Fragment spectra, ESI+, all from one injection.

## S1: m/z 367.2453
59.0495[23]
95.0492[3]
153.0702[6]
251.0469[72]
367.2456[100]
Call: The ion is C19H36NaO5+. Another ion of the same compound would help confirm this. Retention 651 s.

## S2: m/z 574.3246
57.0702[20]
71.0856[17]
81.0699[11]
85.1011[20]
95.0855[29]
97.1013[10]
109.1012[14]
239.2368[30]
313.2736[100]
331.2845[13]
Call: Tentatively the lipid SQMG 16:0 (C25H48O11S, [M+NH4]+). Retention 656 s.
Peak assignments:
- 57.0702: C4H9+
- 71.0856: C5H11+
- 81.0699: C6H9+
- 85.1011: C6H13+
- 95.0855: C7H11+
- 97.1013: C7H13+
- 109.1012: C8H13+
- 239.2368: C16H31O+
- 313.2736: C19H37O3+
- 331.2845: C19H39O4+

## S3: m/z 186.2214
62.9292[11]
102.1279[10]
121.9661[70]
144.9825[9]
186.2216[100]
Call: Tentative composition C12H28N+. Retention 658 s.

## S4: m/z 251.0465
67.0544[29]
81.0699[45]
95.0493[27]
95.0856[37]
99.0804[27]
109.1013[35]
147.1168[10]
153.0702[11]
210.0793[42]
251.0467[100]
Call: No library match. No confident formula. Precursor loses H3PO4 to 153.0702. Low-mass fragments fit 95.0493 C6H7O+, 81.0699 C6H9+, 67.0544 C5H7+. Retention 662 s.

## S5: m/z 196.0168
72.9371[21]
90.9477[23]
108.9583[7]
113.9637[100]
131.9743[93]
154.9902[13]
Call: Likely inorganic or metal-containing ion. Retention 662 s.

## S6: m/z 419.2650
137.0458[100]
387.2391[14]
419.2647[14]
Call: Ion C22H35N4O4+, likely [M+H]+ of C22H34N4O4; structure open. Retention 663 s.
Peak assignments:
- 137.0458: C5H5N4O+
- 387.2391: C21H31N4O3+
- 419.2647: precursor

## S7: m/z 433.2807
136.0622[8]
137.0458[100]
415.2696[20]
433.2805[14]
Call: Tentative composition C23H37N4O4+. Retention 664 s.
Peak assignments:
- 137.0458: C5H5N4O+
- 415.2696: C23H35N4O3+
- 433.2805: precursor

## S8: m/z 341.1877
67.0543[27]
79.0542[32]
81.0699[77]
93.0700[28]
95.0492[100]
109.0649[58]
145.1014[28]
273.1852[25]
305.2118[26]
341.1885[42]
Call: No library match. Candidate ion formulas, none certain: C18H30O4P+ (score 0.56, explains 95%). The first would be C18H29O4P as [M+H]+. If C18H30O4P+: assigned ions: 145.1014 C11H13+, 109.0649 C7H9O+, 95.0492 C6H7O+, 93.0700 C7H9+, 81.0699 C6H9+, 79.0542 C6H7+, 67.0543 C5H7+. Retention 667 s.

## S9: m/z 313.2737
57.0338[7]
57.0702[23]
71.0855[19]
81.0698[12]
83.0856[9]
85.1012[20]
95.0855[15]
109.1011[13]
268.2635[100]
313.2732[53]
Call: The ion is C19H37O3+. Retention 668 s.
Peak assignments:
- 57.0338: C3H5O+
- 57.0702: C4H9+
- 71.0855: C5H11+
- 81.0698: C6H9+
- 83.0856: C6H11+
- 85.1012: C6H13+
- 95.0855: C7H11+
- 109.1011: C8H13+
- 313.2732: precursor

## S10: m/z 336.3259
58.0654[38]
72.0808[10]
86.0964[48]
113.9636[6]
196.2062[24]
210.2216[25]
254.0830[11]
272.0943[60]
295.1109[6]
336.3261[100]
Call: Tentative composition C22H42NO+. Retention 671 s.
Peak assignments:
- 58.0654: C3H8N+
- 72.0808: C4H10N+
- 86.0964: C5H12N+
- 196.2062: C13H26N+
- 210.2216: C14H28N+
- 336.3261: precursor

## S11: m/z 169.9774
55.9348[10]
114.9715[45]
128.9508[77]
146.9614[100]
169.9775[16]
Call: Likely inorganic or metal-containing ion. Retention 673 s.

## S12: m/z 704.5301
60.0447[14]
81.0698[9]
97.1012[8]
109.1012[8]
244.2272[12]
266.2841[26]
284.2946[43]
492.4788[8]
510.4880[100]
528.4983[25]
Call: Tentatively Alpha-Galactouronosylceramide II, CCCCCCCCCCCCCCCC(O)C(COC1OC(C(=O)O)C(O)C(O)C1O)NC(=O)C(O)CCCCCCCCCCCC or a related isomer (C38H73NO10, [M+H]+). Class: Sphingolipids. Retention 675 s.
Candidates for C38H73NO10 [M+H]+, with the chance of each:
- Alpha-Galactouronosylceramide II, CCCCCCCCCCCCCCCC(O)C(COC1OC(C(=O)O)C(O)C(O)C1O)NC(=O)C(O)CCCCCCCCCCCC (0.69)
- not listed (0.31)
Peak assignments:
- 60.0447: C2H6NO+
- 81.0698: C6H9+
- 97.1012: C7H13+
- 109.1012: C8H13+
- 244.2272: C14H30NO2+
- 266.2841: C18H36N+
- 284.2946: C18H38NO+
- 492.4788: C32H62NO2+
- 510.4880: C32H64NO3+
- 528.4983: C32H66NO4+

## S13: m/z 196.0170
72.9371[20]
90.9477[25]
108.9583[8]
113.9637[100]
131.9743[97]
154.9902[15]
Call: Likely inorganic or metal-containing ion. Retention 685 s.

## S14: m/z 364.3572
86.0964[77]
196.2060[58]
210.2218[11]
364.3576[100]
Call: Tentative composition C24H46NO+. Retention 693 s.
Peak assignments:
- 86.0964: C5H12N+
- 196.2060: C13H26N+
- 210.2218: C14H28N+
- 364.3576: precursor

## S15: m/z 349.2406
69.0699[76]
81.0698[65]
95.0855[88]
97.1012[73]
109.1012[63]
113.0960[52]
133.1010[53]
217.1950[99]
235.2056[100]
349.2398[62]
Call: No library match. Candidate ion formulas, none certain: C18H37O4S+ (score 0.86, explains 100%). The first would be C18H36O4S as [M+H]+. If C18H37O4S+: assigned ions: 235.2056 C16H27O+, 217.1950 C16H25+, 133.1010 C10H13+, 113.0960 C7H13O+, 109.1012 C8H13+, 97.1012 C7H13+, 95.0855 C7H11+, 81.0698 C6H9+, 69.0699 C5H9+. Retention 699 s.

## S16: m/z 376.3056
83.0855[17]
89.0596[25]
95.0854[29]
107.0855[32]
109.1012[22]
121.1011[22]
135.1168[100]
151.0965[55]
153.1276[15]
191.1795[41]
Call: Ion C20H42NO5+, likely [M+NH4]+ of C20H38O5; structure open. Retention 701 s.
Peak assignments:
- 83.0855: C6H11+
- 95.0854: C7H11+
- 107.0855: C8H11+
- 109.1012: C8H13+
- 121.1011: C9H13+
- 135.1168: C10H15+
- 151.0965: C6H15O4+
- 153.1276: C10H17O+
- 191.1795: C14H23+

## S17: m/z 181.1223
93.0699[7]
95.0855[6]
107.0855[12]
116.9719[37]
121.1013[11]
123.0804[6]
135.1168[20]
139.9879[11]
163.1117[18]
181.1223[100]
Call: The ion is C11H17O2+. Retention 702 s.
Peak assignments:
- 93.0699: C7H9+
- 95.0855: C7H11+
- 107.0855: C8H11+
- 121.1013: C9H13+
- 123.0804: C8H11O+
- 135.1168: C10H15+
- 163.1117: C11H15O+
- 181.1223: precursor

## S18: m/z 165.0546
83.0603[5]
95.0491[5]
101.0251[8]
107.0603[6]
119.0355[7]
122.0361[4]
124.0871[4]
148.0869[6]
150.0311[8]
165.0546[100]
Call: The ion is C9H9O3+. Retention 703 s.

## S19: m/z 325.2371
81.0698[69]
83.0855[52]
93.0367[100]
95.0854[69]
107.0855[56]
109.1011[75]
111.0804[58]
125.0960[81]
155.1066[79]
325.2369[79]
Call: The ion is C19H33O4+. Retention 704 s.
Peak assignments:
- 81.0698: C6H9+
- 83.0855: C6H11+
- 95.0854: C7H11+
- 107.0855: C8H11+
- 109.1011: C8H13+
- 111.0804: C7H11O+
- 125.0960: C8H13O+
- 155.1066: C9H15O2+
- 325.2369: precursor

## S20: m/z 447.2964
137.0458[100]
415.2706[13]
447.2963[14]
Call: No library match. Candidate ion formulas, none certain: C24H39N4O4+ (score 0.35, explains 100%). Precursor loses CH4O to 415.2706. Low-mass fragments fit 137.0458 C5H5N4O+. Retention 713 s.

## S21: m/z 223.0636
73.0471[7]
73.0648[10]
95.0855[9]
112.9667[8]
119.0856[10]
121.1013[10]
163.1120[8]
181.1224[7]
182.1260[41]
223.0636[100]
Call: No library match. No confident formula. Low-mass fragments fit 119.0856 C9H11+, 95.0855 C7H11+, 73.0648 C4H9O+. Retention 715 s.

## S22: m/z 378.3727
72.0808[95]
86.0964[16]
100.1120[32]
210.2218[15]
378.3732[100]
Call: Ion C25H48NO+, likely [M+H]+ of C25H47NO; structure open. Retention 718 s.
Peak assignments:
- 72.0808: C4H10N+
- 86.0964: C5H12N+
- 100.1120: C6H14N+
- 210.2218: C14H28N+
- 378.3732: precursor

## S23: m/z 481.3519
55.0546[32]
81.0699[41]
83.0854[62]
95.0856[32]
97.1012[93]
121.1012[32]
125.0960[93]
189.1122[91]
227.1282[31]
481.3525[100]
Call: Tentative composition C28H49O6+. Retention 734 s.
Peak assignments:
- 55.0546: C4H7+
- 81.0699: C6H9+
- 83.0854: C6H11+
- 95.0856: C7H11+
- 97.1012: C7H13+
- 121.1012: C9H13+
- 125.0960: C8H13O+
- 189.1122: C9H17O4+
- 227.1282: C12H19O4+
- 481.3525: precursor

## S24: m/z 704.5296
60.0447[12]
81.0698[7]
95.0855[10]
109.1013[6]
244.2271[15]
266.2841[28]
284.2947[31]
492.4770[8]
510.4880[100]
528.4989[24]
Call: Tentatively Alpha-Galactouronosylceramide II, CCCCCCCCCCCCCCCC(O)C(COC1OC(C(=O)O)C(O)C(O)C1O)NC(=O)C(O)CCCCCCCCCCCC or a related isomer (C38H73NO10, [M+H]+). Class: Sphingolipids. Retention 737 s.
Candidates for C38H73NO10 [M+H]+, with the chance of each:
- Alpha-Galactouronosylceramide II, CCCCCCCCCCCCCCCC(O)C(COC1OC(C(=O)O)C(O)C(O)C1O)NC(=O)C(O)CCCCCCCCCCCC (0.70)
- not listed (0.30)
Peak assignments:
- 60.0447: C2H6NO+
- 81.0698: C6H9+
- 95.0855: C7H11+
- 109.1013: C8H13+
- 244.2271: C14H30NO2+
- 266.2841: C18H36N+
- 284.2947: C18H38NO+
- 492.4770: C32H62NO2+
- 510.4880: C32H64NO3+
- 528.4989: C32H66NO4+

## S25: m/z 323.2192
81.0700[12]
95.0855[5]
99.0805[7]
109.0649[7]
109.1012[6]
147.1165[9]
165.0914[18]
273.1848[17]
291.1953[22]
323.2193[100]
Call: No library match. No confident formula. Low-mass fragments fit 109.1012 C8H13+, 109.0649 C7H9O+, 99.0805 C6H11O+, 95.0855 C7H11+, 81.0700 C6H9+. Retention 741 s.

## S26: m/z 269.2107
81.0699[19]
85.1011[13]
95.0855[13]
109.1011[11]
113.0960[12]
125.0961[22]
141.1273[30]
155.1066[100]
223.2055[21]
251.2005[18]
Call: Tentatively the lipid FA 16:2;O (C16H28O3, [M+H]+). Retention 742 s.
Peak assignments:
- 81.0699: C6H9+
- 85.1011: C6H13+
- 95.0855: C7H11+
- 109.1011: C8H13+
- 113.0960: C7H13O+
- 125.0961: C8H13O+
- 141.1273: C9H17O+
- 155.1066: C9H15O2+
- 223.2055: C15H27O+
- 251.2005: C16H27O2+

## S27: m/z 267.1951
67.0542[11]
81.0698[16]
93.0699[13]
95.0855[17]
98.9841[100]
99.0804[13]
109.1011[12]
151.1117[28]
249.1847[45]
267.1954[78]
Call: The ion is C16H27O3+. Retention 742 s.
Peak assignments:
- 67.0542: C5H7+
- 81.0698: C6H9+
- 93.0699: C7H9+
- 95.0855: C7H11+
- 99.0804: C6H11O+
- 109.1011: C8H13+
- 151.1117: C10H15O+
- 249.1847: C16H25O2+
- 267.1954: precursor

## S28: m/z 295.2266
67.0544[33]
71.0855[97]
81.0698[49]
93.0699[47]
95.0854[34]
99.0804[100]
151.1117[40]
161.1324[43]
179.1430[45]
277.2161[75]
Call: Tentatively the lipid FA 18:3;O (C18H30O3, [M+H]+). Retention 761 s.
Peak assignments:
- 67.0544: C5H7+
- 71.0855: C5H11+
- 81.0698: C6H9+
- 93.0699: C7H9+
- 95.0854: C7H11+
- 99.0804: C6H11O+
- 151.1117: C10H15O+
- 161.1324: C12H17+
- 179.1430: C12H19O+
- 277.2161: C18H29O2+

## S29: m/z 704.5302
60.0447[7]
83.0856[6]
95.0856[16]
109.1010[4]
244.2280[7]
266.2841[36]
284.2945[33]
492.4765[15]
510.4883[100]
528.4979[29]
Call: Tentatively Alpha-Galactouronosylceramide II, CCCCCCCCCCCCCCCC(O)C(COC1OC(C(=O)O)C(O)C(O)C1O)NC(=O)C(O)CCCCCCCCCCCC or a related isomer (C38H73NO10, [M+H]+). Class: Sphingolipids. Retention 789 s.
Candidates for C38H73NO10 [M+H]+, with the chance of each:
- Alpha-Galactouronosylceramide II, CCCCCCCCCCCCCCCC(O)C(COC1OC(C(=O)O)C(O)C(O)C1O)NC(=O)C(O)CCCCCCCCCCCC (0.67)
- not listed (0.33)
Peak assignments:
- 60.0447: C2H6NO+
- 83.0856: C6H11+
- 95.0856: C7H11+
- 109.1010: C8H13+
- 244.2280: C14H30NO2+
- 266.2841: C18H36N+
- 284.2945: C18H38NO+
- 492.4765: C32H62NO2+
- 510.4883: C32H64NO3+
- 528.4979: C32H66NO4+

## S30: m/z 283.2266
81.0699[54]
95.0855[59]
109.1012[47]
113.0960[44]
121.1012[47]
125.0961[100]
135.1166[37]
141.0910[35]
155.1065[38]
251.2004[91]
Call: Tentatively the lipid FA 16:2;O methyl ester (C17H30O3, [M+H]+). Retention 808 s.
Peak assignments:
- 81.0699: C6H9+
- 95.0855: C7H11+
- 109.1012: C8H13+
- 113.0960: C7H13O+
- 121.1012: C9H13+
- 125.0961: C8H13O+
- 135.1166: C10H15+
- 141.0910: C8H13O2+
- 155.1065: C9H15O2+
- 251.2004: C16H27O2+

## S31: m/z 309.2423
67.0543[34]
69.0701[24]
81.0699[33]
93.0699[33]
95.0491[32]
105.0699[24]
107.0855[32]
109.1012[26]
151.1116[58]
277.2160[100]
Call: Probably FA 18:3;O methyl ester, C19H32O3, as [M+H]+. Retention 835 s.
Peak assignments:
- 67.0543: C5H7+
- 69.0701: C5H9+
- 81.0699: C6H9+
- 93.0699: C7H9+
- 95.0491: C6H7O+
- 105.0699: C8H9+
- 107.0855: C8H11+
- 109.1012: C8H13+
- 151.1116: C10H15O+
- 277.2160: C18H29O2+

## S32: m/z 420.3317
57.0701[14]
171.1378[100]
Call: Likely Triethylene glycol bis(2-ethylhexanoate), CCCCC(CC)C(=O)OCCOCCOCCOC(=O)C(CC)CCCC (C22H42O6, [M+NH4]+). Retention 864 s.
Candidates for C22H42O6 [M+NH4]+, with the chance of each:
- Triethylene glycol bis(2-ethylhexanoate), CCCCC(CC)C(=O)OCCOCCOCCOC(=O)C(CC)CCCC (0.86)
- not listed (0.14)
Peak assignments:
- 57.0701: C4H9+ (*CCCC)
- 171.1378: C10H19O2+ (*CCOC(=O)C(CC)CCCC)

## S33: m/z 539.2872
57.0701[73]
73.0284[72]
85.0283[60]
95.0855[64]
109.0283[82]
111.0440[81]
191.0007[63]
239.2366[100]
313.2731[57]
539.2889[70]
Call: Tentative composition C25H47O10S+. Another ion of the same compound would help confirm this. Retention 949 s.
Peak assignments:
- 57.0701: C4H9+
- 73.0284: C3H5O2+
- 85.0283: C4H5O2+
- 95.0855: C7H11+
- 109.0283: C6H5O2+
- 111.0440: C6H7O2+
- 191.0007: C6H7O5S+
- 239.2366: C16H31O+
- 313.2731: C19H37O3+
- 539.2889: precursor

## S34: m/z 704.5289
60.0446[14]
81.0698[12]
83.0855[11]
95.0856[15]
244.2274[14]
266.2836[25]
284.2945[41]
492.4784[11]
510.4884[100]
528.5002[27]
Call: Tentatively Alpha-Galactouronosylceramide II, CCCCCCCCCCCCCCCC(O)C(COC1OC(C(=O)O)C(O)C(O)C1O)NC(=O)C(O)CCCCCCCCCCCC or a related isomer (C38H73NO10, [M+H]+). Class: Sphingolipids. Retention 952 s.
Candidates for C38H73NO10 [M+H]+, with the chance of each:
- Alpha-Galactouronosylceramide II, CCCCCCCCCCCCCCCC(O)C(COC1OC(C(=O)O)C(O)C(O)C1O)NC(=O)C(O)CCCCCCCCCCCC (0.69)
- not listed (0.31)
Peak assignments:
- 60.0446: C2H6NO+
- 81.0698: C6H9+
- 83.0855: C6H11+
- 95.0856: C7H11+
- 244.2274: C14H30NO2+
- 266.2836: C18H36N+
- 284.2945: C18H38NO+
- 492.4784: C32H62NO2+
- 510.4884: C32H64NO3+
- 528.5002: C32H66NO4+

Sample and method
Listed for the study as a whole: Synechococcus, environmental samples
Instrument: Q Exactive
Preparation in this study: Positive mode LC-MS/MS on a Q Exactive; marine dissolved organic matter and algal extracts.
Method: positive mode MS/MS, Q Exactive
Dataset: DOM Interlab-LCMS 2021 - lab22
Tags: interlab study, DOM
